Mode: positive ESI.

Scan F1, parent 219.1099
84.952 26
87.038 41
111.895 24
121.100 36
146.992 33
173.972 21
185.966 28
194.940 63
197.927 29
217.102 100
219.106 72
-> Tentative composition C10H16N2NaO2+. This ion alone may not settle the call. It comes off at 84 s.

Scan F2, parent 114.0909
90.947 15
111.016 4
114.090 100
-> Composition C6H12NO+; not identified further. This scan alone may not settle the call. It comes off at 111 s.

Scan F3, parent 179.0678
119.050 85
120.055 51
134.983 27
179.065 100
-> C8H12NaO3+; most likely C8H12O3 as [M+Na]+. No structure assigned. Estimated probability 0.71. It comes off at 116 s.
Possible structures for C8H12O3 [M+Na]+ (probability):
  (4-oxocyclohexyl) acetate, CC(=O)OC1CCC(=O)CC1, p=18%
  (3-oxocyclohexyl) acetate, CC(=O)OC1CCCC(=O)C1, p=3%
  not listed, p=79%
Assigned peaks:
  119.050 = C8H7O+ loss of H5NaO2

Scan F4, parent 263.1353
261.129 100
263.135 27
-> Tentative composition C12H20N2NaO3+. This ion alone may not settle the call. It comes off at 124 s.

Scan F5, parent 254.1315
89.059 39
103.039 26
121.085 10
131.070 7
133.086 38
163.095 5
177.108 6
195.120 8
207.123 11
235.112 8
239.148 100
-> Low-mass fragments fit 121.085 C5H13O3+. No confident formula. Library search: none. It comes off at 124 s.

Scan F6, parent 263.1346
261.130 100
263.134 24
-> Tentative composition C12H20N2NaO3+. This ion alone may not settle the call. It comes off at 125 s.

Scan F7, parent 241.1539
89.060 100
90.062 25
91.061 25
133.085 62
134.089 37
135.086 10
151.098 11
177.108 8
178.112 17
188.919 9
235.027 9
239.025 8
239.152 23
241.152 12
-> C12H21N2O3+; most likely C12H20N2O3 as [M+H]+. No structure assigned. This scan alone may not settle the call. Estimated probability 0.72. It comes off at 125 s.
Assigned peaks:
  151.098 = C9H13NO+•
  241.152 = C12H21N2O3+ precursor

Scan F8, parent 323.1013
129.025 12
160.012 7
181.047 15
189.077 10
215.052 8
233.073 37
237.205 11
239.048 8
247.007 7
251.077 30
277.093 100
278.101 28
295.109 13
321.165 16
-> Tentative composition C18H15N2O4+. This scan alone may not settle the call. It comes off at 125 s.

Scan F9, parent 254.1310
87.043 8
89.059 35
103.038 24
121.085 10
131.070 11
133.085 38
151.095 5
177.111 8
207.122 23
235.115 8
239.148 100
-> No confident formula. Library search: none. It comes off at 126 s.

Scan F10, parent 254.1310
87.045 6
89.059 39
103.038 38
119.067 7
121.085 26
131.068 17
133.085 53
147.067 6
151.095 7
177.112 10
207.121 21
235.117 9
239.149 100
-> No confident formula. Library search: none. It comes off at 127 s.

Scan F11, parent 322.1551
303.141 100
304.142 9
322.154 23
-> Tentative composition C19H20N3O2+. This scan alone may not settle the call. It comes off at 129 s.

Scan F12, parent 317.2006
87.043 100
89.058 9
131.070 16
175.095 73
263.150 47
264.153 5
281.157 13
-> Low-mass fragments fit 87.043 C4H7O2+. No confident formula. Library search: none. It comes off at 130 s.

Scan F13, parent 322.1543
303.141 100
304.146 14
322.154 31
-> Tentative composition C19H20N3O2+. This scan alone may not settle the call. It comes off at 131 s.

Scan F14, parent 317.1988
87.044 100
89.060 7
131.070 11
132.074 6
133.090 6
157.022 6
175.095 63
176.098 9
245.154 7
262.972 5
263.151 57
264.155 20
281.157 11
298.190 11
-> Low-mass fragments fit 89.060 C4H9O2+, 87.044 C4H7O2+. No confident formula. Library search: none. It comes off at 132 s.

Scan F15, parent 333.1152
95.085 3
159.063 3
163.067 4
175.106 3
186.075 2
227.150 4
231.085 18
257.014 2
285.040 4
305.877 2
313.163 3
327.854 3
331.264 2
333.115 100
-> Tentative composition C12H22NaO9+. This scan alone may not settle the call. It comes off at 134 s.

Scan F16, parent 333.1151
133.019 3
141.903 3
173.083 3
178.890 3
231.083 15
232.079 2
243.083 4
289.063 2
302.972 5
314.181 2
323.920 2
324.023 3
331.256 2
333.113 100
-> Tentative composition C12H22NaO9+. This scan alone may not settle the call. It comes off at 135 s.

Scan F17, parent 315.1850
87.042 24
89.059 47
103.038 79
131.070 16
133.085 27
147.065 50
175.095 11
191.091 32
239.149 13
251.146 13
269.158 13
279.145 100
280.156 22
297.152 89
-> Low-mass fragments fit 103.038 C4H7O3+, 89.059 C4H9O2+. No confident formula. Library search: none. It comes off at 136 s.

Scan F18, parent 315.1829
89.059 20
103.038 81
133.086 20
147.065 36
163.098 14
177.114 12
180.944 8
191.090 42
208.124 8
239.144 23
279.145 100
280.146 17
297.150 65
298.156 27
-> Low-mass fragments fit 89.059 C4H9O2+. No confident formula. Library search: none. It comes off at 137 s.

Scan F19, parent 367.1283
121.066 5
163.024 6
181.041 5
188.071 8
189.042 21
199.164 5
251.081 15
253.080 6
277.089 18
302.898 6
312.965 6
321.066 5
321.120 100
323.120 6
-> Tentative composition C20H19N2O5+. This scan alone may not settle the call. It comes off at 137 s.

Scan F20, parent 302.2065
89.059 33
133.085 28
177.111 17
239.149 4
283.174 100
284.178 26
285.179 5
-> Reads as magnesium adduct ion (MgC16H31O2Na+). Estimated probability 0.53. It comes off at 137 s.

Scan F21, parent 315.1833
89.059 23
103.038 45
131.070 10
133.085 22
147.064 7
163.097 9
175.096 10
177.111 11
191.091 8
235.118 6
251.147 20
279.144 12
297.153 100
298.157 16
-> Reads as magnesium adduct ion (MgC15H31O3S+). Estimated probability 0.50. It comes off at 139 s.

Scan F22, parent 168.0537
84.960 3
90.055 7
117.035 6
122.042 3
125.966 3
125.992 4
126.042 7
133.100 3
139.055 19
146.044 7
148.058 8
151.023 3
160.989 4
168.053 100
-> Precursor loses C2H2O to 126.042. Low-mass fragments fit 90.055 C3H8NO2+. No confident formula. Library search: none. It comes off at 139 s.

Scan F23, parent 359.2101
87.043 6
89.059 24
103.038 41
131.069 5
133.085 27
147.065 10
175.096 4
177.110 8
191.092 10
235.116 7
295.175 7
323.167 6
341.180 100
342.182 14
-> Reads as magnesium adduct ion (MgC17H35O4S+). Estimated probability 0.81. It comes off at 148 s.

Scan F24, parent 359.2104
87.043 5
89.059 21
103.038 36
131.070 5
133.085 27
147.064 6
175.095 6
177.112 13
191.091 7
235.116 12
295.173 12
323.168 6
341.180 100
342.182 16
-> Reads as magnesium adduct ion (MgC17H35O4S+). Estimated probability 0.81. It comes off at 149 s.

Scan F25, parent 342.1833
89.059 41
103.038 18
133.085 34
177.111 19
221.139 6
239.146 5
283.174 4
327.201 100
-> Reads as magnesium adduct ion (MgC18H28N3S+). Estimated probability 0.64. It comes off at 149 s.

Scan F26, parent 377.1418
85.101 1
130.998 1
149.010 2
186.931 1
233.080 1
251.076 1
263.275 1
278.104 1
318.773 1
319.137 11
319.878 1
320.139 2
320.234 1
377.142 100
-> Tentative composition C14H26NaO10+. This scan alone may not settle the call. Estimated probability 0.88. It comes off at 150 s.
Assigned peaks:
  85.101 = C6H13+
  130.998 = C4H3O5+
  233.080 = C13H13O4+
  251.076 = C9H15O8+
  377.142 = C14H26NaO10+ precursor

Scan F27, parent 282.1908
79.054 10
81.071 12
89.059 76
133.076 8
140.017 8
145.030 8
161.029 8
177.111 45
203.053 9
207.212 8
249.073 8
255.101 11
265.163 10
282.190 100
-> C12H28NO6+; most likely C12H24O6 as [M+NH4]+. No structure assigned. Estimated probability 0.88. It comes off at 151 s.
Possible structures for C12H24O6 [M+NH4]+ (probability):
  18-Crown-6, C1COCCOCCOCCOCCOCCO1, p=50%
  not listed, p=50%
Assigned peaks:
  79.054 = C6H7+
  89.059 = C4H9O2+
  265.163 = C12H25O6+ loss of NH3
  282.190 = C12H28NO6+ precursor

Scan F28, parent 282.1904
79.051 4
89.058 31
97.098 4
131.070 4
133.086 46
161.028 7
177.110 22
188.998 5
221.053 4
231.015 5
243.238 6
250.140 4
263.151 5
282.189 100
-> Tentative composition C12H28NO6+. It comes off at 152 s.

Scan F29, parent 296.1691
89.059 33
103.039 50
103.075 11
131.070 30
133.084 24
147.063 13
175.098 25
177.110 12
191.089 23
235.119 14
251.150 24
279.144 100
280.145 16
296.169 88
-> Tentative composition C12H26NO7+. The call may need more than this one scan. Estimated probability 0.53. It comes off at 152 s.
Assigned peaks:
  89.059 = C4H9O2+
  103.039 = C4H7O3+
  103.075 = C5H11O2+
  131.070 = C6H11O3+
  175.098 = C11H13NO+•
  279.144 = C12H23O7+ loss of NH3
  296.169 = C12H26NO7+ precursor

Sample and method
Organism: Homo sapiens
MS platform: maXis impact HD
This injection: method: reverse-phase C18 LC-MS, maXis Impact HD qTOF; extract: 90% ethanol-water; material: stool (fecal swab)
Dataset: American Gut Phase 1 - Metabolomics
